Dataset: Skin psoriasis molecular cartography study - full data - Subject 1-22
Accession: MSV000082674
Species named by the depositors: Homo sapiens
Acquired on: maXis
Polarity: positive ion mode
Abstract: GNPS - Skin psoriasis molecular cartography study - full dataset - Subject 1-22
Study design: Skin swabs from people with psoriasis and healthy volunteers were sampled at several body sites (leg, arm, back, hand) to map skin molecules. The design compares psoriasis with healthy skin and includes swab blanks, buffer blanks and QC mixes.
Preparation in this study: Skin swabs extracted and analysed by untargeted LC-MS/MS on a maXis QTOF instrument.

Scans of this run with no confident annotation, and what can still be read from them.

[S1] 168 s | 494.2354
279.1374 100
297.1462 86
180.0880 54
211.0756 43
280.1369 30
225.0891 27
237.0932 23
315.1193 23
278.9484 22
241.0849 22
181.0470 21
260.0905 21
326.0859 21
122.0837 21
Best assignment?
Best ion formula, uncertain: C25H36NO9+. A better scan would help confirm this.

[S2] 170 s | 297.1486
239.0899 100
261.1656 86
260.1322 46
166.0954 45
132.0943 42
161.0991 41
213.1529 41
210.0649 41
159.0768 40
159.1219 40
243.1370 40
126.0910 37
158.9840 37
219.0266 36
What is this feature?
Composition C19H21O3+; not identified further. A better scan would help confirm this. Some main peaks are unassigned, so the spectrum may be mixed.

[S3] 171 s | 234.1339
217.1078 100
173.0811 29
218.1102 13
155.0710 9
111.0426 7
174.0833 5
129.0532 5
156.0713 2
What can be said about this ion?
Tentatively Lactone G (AA-DEG), O=C1CCCCC(=O)OCCOCCO1 (C10H16O5, [M+NH4]+). A better scan would help confirm this.
Chance of each structure for C10H16O5 [M+NH4]+: Lactone G (AA-DEG), O=C1CCCCC(=O)OCCOCCO1: 60% | 6-(2-ethenoxyethoxy)-6-oxohexanoic acid, C=COCCOC(=O)CCCCC(=O)O: 3% | other: 37%
Peak formulas, by exact mass: 155.0710 = C8H11O3+ loss of C2H9NO2 | 173.0811 = C8H13O4+ loss of C2H7NO | 217.1078 = C10H17O5+ loss of NH3

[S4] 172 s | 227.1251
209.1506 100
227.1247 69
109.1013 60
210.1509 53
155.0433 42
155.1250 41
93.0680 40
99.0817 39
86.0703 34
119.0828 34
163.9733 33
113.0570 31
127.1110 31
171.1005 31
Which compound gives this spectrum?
Best ion formula, uncertain: C10H20NaO4+. This ion alone may not settle the call.

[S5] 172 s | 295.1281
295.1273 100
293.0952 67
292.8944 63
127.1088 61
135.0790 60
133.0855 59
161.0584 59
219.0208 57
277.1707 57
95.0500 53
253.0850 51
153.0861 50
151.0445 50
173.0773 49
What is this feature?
Low-mass fragments fit 95.0500 C6H7O+.

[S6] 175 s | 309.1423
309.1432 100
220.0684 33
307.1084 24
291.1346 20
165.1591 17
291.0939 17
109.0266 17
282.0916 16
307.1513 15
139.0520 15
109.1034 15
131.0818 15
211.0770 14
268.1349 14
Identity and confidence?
Best ion formula, uncertain: C15H21N2O5+. This spectrum alone may not be enough to confirm it. Some main peaks are unassigned, so the spectrum may be mixed.

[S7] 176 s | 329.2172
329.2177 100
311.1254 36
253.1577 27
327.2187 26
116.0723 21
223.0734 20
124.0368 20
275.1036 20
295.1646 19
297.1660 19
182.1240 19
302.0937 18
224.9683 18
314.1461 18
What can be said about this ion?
Composition C15H29N4O4+; not identified further. A better scan would help confirm this. Some main peaks are unassigned, so the spectrum may be mixed.

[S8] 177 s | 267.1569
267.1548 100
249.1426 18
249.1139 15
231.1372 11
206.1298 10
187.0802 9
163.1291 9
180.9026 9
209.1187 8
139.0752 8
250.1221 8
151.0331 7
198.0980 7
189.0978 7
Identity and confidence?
Mass differences fit 2 H2O to 231.1372.
